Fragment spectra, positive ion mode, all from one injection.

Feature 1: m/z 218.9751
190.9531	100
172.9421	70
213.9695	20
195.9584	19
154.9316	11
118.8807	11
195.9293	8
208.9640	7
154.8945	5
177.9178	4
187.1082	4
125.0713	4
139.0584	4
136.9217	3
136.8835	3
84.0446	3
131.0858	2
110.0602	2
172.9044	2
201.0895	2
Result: Reads as inorganic or metal-containing ion. Estimated probability 0.80. It comes off at 45 s.

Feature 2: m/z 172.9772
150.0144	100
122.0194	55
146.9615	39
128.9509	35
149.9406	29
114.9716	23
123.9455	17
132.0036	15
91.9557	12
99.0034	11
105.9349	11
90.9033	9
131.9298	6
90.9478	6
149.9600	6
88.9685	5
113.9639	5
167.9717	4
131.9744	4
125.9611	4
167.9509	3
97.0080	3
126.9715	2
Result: Reads as inorganic or metal-containing ion. Estimated probability 0.80. It comes off at 48 s.

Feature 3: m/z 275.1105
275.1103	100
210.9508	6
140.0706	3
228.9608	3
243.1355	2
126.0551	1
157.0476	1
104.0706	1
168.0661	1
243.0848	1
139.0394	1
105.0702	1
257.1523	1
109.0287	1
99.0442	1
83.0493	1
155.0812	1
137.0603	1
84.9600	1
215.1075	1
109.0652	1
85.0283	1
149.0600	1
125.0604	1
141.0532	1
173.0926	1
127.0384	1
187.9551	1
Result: Neutral losses: CH4O to 243.0848. Fragments with one fitting formula: 173.0926 C7H13N2O3+, 168.0661 C8H10NO3+, 155.0812 C7H11N2O2+, 140.0706 C7H10NO2+, 137.0603 C8H9O2+, 126.0551 C6H8NO2+, 125.0604 C7H9O2+, 109.0652 C7H9O+, 109.0287 C6H5O2+, 105.0702 C8H9+, 104.0706 C4H10NO2+, 99.0442 C5H7O2+, 85.0283 C4H5O2+, 83.0493 C5H7O+. It comes off at 54 s.

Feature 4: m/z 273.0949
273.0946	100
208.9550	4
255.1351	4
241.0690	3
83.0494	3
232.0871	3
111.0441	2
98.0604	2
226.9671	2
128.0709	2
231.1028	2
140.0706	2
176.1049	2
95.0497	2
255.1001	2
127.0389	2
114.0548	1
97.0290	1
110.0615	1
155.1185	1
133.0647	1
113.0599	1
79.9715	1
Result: Neutral losses: CH4O to 241.0690. Fragments with one fitting formula: 140.0706 C7H10NO2+, 128.0709 C6H10NO2+, 127.0389 C6H7O3+, 114.0548 C5H8NO2+, 113.0599 C6H9O2+, 111.0441 C6H7O2+, 98.0604 C5H8NO+, 97.0290 C5H5O2+, 95.0497 C6H7O+, 83.0494 C5H7O+. It comes off at 56 s.

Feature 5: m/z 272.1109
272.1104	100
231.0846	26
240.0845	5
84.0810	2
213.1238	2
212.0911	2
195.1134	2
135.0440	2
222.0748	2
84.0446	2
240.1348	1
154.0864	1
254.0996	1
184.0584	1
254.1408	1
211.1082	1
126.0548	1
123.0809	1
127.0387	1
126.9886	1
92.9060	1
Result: Best ion formula, uncertain: C10H19NNaO6+. This ion alone may not settle the call. Estimated probability 0.74. It comes off at 57 s.
Peak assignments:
m/z 272.1104 C10H19NNaO6+ (precursor)
m/z 254.0996 C10H17NNaO5+ loss of H2O
m/z 240.0845 C9H15NNaO5+ loss of CH4O
m/z 231.0846 C8H16NaO6+ loss of C2H3N
m/z 212.0911 C10H14NO4+ loss of H5NaO2
m/z 184.0584 C6H11NNaO4+ loss of C4H8O2
m/z 154.0864 C8H12NO2+ loss of C2H7NaO4
m/z 135.0440 C8H7O2+ loss of C2H12NNaO4
m/z 127.0387 C6H7O3+ loss of C4H12NNaO3
m/z 126.0548 C6H8NO2+ loss of C4H11NaO4
m/z 123.0809 C8H11O+ loss of C2H8NNaO5
m/z 84.0810 C5H10N+ loss of C5H9NaO6
m/z 84.0446 C4H6NO+ loss of C6H13NaO5

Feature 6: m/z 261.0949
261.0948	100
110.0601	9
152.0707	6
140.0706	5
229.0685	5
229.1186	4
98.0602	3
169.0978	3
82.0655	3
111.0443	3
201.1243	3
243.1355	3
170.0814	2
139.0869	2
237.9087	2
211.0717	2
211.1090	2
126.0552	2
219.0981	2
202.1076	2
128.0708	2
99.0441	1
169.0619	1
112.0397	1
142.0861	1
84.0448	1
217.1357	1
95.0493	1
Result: Best ion formula, uncertain: C9H18NaO7+. A better scan would help confirm this. It comes off at 59 s.

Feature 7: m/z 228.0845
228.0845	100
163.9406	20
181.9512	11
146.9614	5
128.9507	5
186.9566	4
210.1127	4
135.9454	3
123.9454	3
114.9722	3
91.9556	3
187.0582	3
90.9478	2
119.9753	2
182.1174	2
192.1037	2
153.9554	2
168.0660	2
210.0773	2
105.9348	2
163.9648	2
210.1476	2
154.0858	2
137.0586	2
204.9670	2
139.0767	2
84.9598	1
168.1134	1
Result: Best ion formula, uncertain: C8H15NNaO5+. A better scan would help confirm this. It comes off at 61 s.

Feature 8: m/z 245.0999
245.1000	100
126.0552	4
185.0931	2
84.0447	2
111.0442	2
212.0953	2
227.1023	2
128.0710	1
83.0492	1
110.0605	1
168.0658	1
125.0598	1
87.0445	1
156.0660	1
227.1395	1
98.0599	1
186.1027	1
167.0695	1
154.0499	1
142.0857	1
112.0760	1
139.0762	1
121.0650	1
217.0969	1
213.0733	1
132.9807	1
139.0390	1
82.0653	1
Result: Best ion formula, uncertain: C9H18NaO6+. A better scan would help confirm this. It comes off at 62 s.

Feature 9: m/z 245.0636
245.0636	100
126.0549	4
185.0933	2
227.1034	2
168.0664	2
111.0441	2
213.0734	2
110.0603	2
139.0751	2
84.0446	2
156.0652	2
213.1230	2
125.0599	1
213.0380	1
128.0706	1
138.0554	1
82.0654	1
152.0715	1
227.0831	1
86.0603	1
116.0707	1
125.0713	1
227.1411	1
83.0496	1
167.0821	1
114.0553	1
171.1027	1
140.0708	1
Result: Neutral losses: CH4O to 213.0380. Fragments with one fitting formula: 140.0708 C7H10NO2+, 138.0554 C7H8NO2+, 126.0549 C6H8NO2+, 125.0713 C6H9N2O+, 114.0553 C5H8NO2+, 110.0603 C6H8NO+, 86.0603 C4H8NO+, 84.0446 C4H6NO+, 83.0496 C5H7O+, 82.0654 C5H8N+. Often a marker: 84.0446 (glutamate or glutamine fragment); isomers are possible. It comes off at 62 s.

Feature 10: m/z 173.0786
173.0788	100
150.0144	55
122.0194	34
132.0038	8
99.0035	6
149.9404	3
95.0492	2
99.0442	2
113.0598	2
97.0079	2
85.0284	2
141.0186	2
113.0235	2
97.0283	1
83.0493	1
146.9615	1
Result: Best ion formula, uncertain: C6H14NaO4+. It comes off at 63 s.

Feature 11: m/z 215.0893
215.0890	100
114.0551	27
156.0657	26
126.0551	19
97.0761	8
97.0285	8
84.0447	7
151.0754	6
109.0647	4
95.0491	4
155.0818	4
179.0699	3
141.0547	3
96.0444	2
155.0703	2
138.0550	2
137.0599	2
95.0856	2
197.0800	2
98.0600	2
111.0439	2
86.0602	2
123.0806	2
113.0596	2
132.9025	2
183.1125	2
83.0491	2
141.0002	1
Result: Best ion formula, uncertain: C8H16NaO5+. A better scan would help confirm this. It comes off at 65 s.

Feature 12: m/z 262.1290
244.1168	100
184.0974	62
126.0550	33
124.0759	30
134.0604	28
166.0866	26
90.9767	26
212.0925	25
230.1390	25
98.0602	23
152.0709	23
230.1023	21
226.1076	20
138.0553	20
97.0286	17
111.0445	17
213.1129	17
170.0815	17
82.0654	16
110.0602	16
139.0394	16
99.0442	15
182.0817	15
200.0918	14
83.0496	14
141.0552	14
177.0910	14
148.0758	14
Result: Likely formula C11H19NO6 ([M+H]+, ion C11H20NO6+). Estimated probability 0.71. It comes off at 65 s.
Peak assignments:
m/z 230.1023 C10H16NO5+ loss of CH4O
m/z 226.1076 C11H16NO4+ loss of 2 H2O
m/z 212.0925 C10H14NO4+ loss of CH6O2
m/z 200.0918 C9H14NO4+ loss of C2H6O2
m/z 184.0974 C9H14NO3+ loss of C2H6O3
m/z 182.0817 C9H12NO3+ loss of C2H8O3
m/z 170.0815 C8H12NO3+ loss of C3H8O3
m/z 166.0866 C9H12NO2+ loss of C2H8O4
m/z 152.0709 C8H10NO2+ loss of C3H10O4
m/z 148.0758 C9H10NO+ loss of C2H10O5
m/z 141.0552 C7H9O3+ loss of C4H11NO3
m/z 139.0394 C7H7O3+ loss of C4H13NO3
m/z 138.0553 C7H8NO2+ loss of C4H12O4
m/z 134.0604 C8H8NO+ loss of C3H12O5
m/z 126.0550 C6H8NO2+ loss of C5H12O4
m/z 124.0759 C7H10NO+ loss of C4H10O5
m/z 111.0445 C6H7O2+ loss of C5H13NO4
m/z 110.0602 C6H8NO+ loss of C5H12O5
m/z 99.0442 C5H7O2+ loss of C6H13NO4
m/z 98.0602 C5H8NO+ loss of C6H12O5
m/z 97.0286 C5H5O2+ loss of C6H15NO4
m/z 83.0496 C5H7O+ loss of C6H13NO5
m/z 82.0654 C5H8N+ loss of C6H12O6

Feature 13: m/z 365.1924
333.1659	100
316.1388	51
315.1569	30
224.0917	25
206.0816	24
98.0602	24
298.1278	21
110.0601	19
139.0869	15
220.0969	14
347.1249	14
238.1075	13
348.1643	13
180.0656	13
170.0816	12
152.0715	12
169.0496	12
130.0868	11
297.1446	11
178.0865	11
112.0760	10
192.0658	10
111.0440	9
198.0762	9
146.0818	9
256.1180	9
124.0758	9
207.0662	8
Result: Best ion formula, uncertain: C15H29N2O8+. Estimated probability 0.64. It comes off at 66 s.
Peak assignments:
m/z 333.1659 C14H25N2O7+ loss of CH4O
m/z 316.1388 C14H22NO7+ loss of CH7NO
m/z 297.1446 C14H21N2O5+ loss of CH8O3
m/z 256.1180 C12H18NO5+ loss of C3H11NO3
m/z 238.1075 C12H16NO4+ loss of C3H13NO4
m/z 220.0969 C12H14NO3+ loss of C3H15NO5
m/z 198.0762 C9H12NO4+ loss of C6H17NO4
m/z 192.0658 C10H10NO3+ loss of C5H19NO5
m/z 180.0656 C9H10NO3+ loss of C6H19NO5
m/z 178.0865 C10H12NO2+ loss of C5H17NO6
m/z 170.0816 C8H12NO3+ loss of C7H17NO5
m/z 169.0496 C8H9O4+ loss of C7H20N2O4
m/z 152.0715 C8H10NO2+
m/z 146.0818 C6H12NO3+
m/z 139.0869 C7H11N2O+
m/z 130.0868 C6H12NO2+
m/z 124.0758 C7H10NO+
m/z 112.0760 C6H10NO+
m/z 111.0440 C6H7O2+
m/z 110.0601 C6H8NO+
m/z 98.0602 C5H8NO+

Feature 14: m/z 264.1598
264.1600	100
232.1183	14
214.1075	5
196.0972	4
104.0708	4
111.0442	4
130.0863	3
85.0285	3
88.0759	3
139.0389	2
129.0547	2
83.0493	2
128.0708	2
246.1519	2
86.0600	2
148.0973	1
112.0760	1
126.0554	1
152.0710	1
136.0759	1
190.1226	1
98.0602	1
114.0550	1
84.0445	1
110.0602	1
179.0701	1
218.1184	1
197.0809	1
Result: Composition C15H22NO3+; not identified further. Estimated probability 1.00. It comes off at 69 s.
Peak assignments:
m/z 264.1600 C15H22NO3+ (precursor)
m/z 218.1184 C13H16NO2+ loss of C2H6O
m/z 196.0972 C10H14NO3+ loss of C5H8
m/z 190.1226 C12H16NO+ loss of C3H6O2
m/z 179.0701 C10H11O3+ loss of C5H11N
m/z 152.0710 C8H10NO2+ loss of C7H12O
m/z 148.0973 C6H14NO3+ loss of C9H8
m/z 139.0389 C7H7O3+ loss of C8H15N
m/z 136.0759 C8H10NO+ loss of C7H12O2
m/z 130.0863 C6H12NO2+ loss of C9H10O
m/z 129.0547 C6H9O3+ loss of C9H13N
m/z 128.0708 C6H10NO2+ loss of C9H12O
m/z 126.0554 C6H8NO2+ loss of C9H14O
m/z 114.0550 C5H8NO2+ loss of C10H14O
m/z 112.0760 C6H10NO+ loss of C9H12O2
m/z 111.0442 C6H7O2+ loss of C9H15NO
m/z 110.0602 C6H8NO+ loss of C9H14O2
m/z 104.0708 C4H10NO2+ loss of C11H12O
m/z 98.0602 C5H8NO+ loss of C10H14O2
m/z 88.0759 C4H10NO+ loss of C11H12O2
m/z 86.0600 C4H8NO+ loss of C11H14O2
m/z 85.0285 C4H5O2+ loss of C11H17NO
m/z 84.0445 C4H6NO+ loss of C11H16O2
m/z 83.0493 C5H7O+ loss of C10H15NO2

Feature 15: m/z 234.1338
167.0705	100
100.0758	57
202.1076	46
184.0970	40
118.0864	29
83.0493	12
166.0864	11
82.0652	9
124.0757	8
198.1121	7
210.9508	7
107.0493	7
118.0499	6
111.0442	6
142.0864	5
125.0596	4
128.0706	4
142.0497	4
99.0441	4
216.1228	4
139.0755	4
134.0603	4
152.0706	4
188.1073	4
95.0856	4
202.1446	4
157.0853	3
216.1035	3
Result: Composition C10H20NO5+; not identified further. A better scan would help confirm this. Estimated probability 0.98. It comes off at 71 s.
Peak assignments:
m/z 202.1076 C9H16NO4+ loss of CH4O
m/z 198.1121 C10H16NO3+ loss of 2 H2O
m/z 184.0970 C9H14NO3+ loss of CH6O2
m/z 167.0705 C9H11O3+ loss of CH9NO2
m/z 166.0864 C9H12NO2+ loss of CH8O3
m/z 142.0864 C7H12NO2+ loss of C3H8O3
m/z 128.0706 C6H10NO2+ loss of C4H10O3
m/z 125.0596 C7H9O2+ loss of C3H11NO3
m/z 124.0757 C7H10NO+ loss of C3H10O4
m/z 118.0864 C5H12NO2+ loss of C5H8O3
m/z 118.0499 C4H8NO3+ loss of C6H12O2
m/z 111.0442 C6H7O2+ loss of C4H13NO3
m/z 107.0493 C7H7O+ loss of C3H13NO4
m/z 100.0758 C5H10NO+ loss of C5H10O4
m/z 99.0441 C5H7O2+ loss of C5H13NO3
m/z 83.0493 C5H7O+ loss of C5H13NO4
m/z 82.0652 C5H8N+ loss of C5H12O5

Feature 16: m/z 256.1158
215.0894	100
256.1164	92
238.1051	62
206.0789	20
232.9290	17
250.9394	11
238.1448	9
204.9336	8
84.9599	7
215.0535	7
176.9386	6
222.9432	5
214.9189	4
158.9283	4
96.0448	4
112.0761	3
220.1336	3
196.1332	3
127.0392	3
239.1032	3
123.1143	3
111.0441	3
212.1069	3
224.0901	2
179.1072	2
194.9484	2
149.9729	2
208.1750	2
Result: Best ion formula, uncertain: C10H19NNaO5+. A better scan would help confirm this. Estimated probability 0.83. It comes off at 71 s.
Peak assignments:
m/z 256.1164 C10H19NNaO5+ (precursor)
m/z 238.1051 C10H17NNaO4+ loss of H2O
m/z 215.0894 C8H16NaO5+ loss of C2H3N

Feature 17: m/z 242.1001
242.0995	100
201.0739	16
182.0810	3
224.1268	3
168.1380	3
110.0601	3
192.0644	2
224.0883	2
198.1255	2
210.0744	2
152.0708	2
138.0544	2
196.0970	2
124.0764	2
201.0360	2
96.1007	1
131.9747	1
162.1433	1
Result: Best ion formula, uncertain: C9H17NNaO5+. A better scan would help confirm this. Estimated probability 0.75. It comes off at 76 s.
Peak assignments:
m/z 242.0995 C9H17NNaO5+ (precursor)
m/z 210.0744 C8H13NNaO4+ loss of CH4O
m/z 201.0739 C7H14NaO5+ loss of C2H3N
m/z 182.0810 C9H12NO3+ loss of H5NaO2
m/z 152.0708 C8H10NO2+ loss of CH7NaO3
m/z 138.0544 C7H8NO2+ loss of C2H9NaO3
m/z 124.0764 C7H10NO+ loss of C2H7NaO4
m/z 110.0601 C6H8NO+ loss of C3H9NaO4

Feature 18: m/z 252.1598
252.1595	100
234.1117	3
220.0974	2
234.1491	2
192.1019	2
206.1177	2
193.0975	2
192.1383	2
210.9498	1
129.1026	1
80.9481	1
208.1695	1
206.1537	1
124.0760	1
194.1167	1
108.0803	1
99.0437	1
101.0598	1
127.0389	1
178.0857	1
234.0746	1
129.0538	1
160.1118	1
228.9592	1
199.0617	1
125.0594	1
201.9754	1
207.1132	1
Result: Likely formula C14H21NO3 ([M+H]+, ion C14H22NO3+). Estimated probability 0.73. It comes off at 76 s.
Peak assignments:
m/z 252.1595 C14H22NO3+ (precursor)
m/z 234.1491 C14H20NO2+ loss of H2O
m/z 208.1695 C13H22NO+ loss of CO2
m/z 206.1537 C13H20NO+ loss of CH2O2
m/z 206.1177 C12H16NO2+ loss of C2H6O
m/z 192.1383 C12H18NO+ loss of C2H4O2
m/z 192.1019 C11H14NO2+ loss of C3H8O
m/z 178.0857 C10H12NO2+ loss of C4H10O
m/z 160.1118 C11H14N+ loss of C3H8O3
m/z 127.0389 C6H7O3+ loss of C8H15N
m/z 125.0594 C7H9O2+ loss of C7H13NO
m/z 124.0760 C7H10NO+ loss of C7H12O2
m/z 108.0803 C7H10N+ loss of C7H12O3
m/z 101.0598 C5H9O2+ loss of C9H13NO
m/z 99.0437 C5H7O2+ loss of C9H15NO

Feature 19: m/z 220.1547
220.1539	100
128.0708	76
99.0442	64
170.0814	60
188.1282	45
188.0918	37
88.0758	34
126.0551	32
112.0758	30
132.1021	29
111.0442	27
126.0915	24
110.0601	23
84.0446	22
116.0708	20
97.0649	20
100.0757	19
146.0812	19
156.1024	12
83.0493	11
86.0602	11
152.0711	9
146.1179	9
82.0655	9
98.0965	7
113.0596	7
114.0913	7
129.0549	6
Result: Likely formula C10H21NO4 ([M+H]+, ion C10H22NO4+). Estimated probability 0.76. It comes off at 77 s.
Peak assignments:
m/z 220.1539 C10H22NO4+ (precursor)
m/z 188.1282 C9H18NO3+ loss of CH4O
m/z 156.1024 C8H14NO2+ loss of C2H8O2
m/z 146.1179 C7H16NO2+ loss of C3H6O2
m/z 146.0812 C6H12NO3+ loss of C4H10O
m/z 132.1021 C6H14NO2+ loss of C4H8O2
m/z 126.0915 C7H12NO+ loss of C3H10O3
m/z 116.0708 C5H10NO2+ loss of C5H12O2
m/z 114.0913 C6H12NO+ loss of C4H10O3
m/z 113.0596 C6H9O2+ loss of C4H13NO2
m/z 112.0758 C6H10NO+ loss of C4H12O3
m/z 111.0442 C6H7O2+ loss of C4H15NO2
m/z 110.0601 C6H8NO+ loss of C4H14O3
m/z 100.0757 C5H10NO+ loss of C5H12O3
m/z 99.0442 C5H7O2+ loss of C5H15NO2
m/z 98.0965 C6H12N+ loss of C4H10O4
m/z 97.0649 C6H9O+ loss of C4H13NO3
m/z 88.0758 C4H10NO+ loss of C6H12O3
m/z 86.0602 C4H8NO+ loss of C6H14O3
m/z 84.0446 C4H6NO+ loss of C6H16O3
m/z 83.0493 C5H7O+ loss of C5H15NO3
m/z 82.0655 C5H8N+ loss of C5H14O4

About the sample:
Source given for the study: environmental samples
MS platform: Q Exactive
Extract: solid phase extraction (PPL), methanol
Method: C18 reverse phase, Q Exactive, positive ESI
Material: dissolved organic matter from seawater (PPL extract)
Dataset: Lab ETNP 2017 and 2018
MassIVE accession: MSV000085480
